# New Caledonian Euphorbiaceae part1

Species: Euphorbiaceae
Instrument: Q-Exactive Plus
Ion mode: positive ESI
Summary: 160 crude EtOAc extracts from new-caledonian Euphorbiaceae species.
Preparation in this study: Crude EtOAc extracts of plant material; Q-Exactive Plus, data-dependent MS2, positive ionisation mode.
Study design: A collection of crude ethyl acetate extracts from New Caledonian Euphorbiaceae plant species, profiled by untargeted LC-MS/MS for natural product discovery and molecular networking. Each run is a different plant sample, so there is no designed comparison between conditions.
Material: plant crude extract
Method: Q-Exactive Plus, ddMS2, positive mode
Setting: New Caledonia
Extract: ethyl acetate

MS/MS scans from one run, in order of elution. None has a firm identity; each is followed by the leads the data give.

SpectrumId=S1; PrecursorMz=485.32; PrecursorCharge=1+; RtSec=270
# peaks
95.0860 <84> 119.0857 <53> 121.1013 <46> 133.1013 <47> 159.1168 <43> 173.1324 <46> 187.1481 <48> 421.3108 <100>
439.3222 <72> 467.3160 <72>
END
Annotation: By mass alone: 119.0857 C9H11+, 95.0860 C7H11+.

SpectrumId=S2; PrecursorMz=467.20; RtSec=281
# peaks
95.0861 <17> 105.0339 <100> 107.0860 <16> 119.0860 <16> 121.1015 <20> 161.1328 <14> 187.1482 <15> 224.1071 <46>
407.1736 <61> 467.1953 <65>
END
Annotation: By mass alone: 119.0860 C9H11+, 107.0860 C8H11+, 95.0861 C7H11+.

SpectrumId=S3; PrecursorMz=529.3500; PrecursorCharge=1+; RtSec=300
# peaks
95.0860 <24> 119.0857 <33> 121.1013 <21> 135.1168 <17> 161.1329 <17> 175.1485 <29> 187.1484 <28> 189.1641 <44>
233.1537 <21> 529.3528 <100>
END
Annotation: By mass alone: 119.0857 C9H11+, 95.0860 C7H11+.

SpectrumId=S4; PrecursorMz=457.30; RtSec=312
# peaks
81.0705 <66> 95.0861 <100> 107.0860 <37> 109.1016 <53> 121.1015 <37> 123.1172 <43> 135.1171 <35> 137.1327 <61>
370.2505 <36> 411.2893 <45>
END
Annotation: By mass alone: 137.1327 C10H17+, 109.1016 C8H13+, 107.0860 C8H11+, 95.0861 C7H11+, 81.0705 C6H9+.

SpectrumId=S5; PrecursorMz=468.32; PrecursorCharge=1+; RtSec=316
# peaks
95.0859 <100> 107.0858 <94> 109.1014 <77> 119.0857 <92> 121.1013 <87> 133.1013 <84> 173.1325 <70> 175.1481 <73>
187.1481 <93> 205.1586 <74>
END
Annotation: Ion formula probably C30H43O4+. What was isolated is the M+1 isotope of that ion.

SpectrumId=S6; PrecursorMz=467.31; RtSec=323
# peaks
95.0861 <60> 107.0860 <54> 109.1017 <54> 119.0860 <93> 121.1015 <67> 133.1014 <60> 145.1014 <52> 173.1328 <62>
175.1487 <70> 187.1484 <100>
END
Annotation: By mass alone: 119.0860 C9H11+, 109.1017 C8H13+, 107.0860 C8H11+, 95.0861 C7H11+.

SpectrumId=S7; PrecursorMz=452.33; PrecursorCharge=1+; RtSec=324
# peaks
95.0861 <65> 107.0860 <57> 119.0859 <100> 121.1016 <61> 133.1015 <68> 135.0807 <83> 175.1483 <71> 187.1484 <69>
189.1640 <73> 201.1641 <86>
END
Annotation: By mass alone: 135.0807 C9H11O+, 119.0859 C9H11+, 107.0860 C8H11+, 95.0861 C7H11+.

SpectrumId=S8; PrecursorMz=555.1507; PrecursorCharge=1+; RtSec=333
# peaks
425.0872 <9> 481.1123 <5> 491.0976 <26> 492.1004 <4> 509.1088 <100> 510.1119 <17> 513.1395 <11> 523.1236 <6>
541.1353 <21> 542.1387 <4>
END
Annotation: Not annotated.
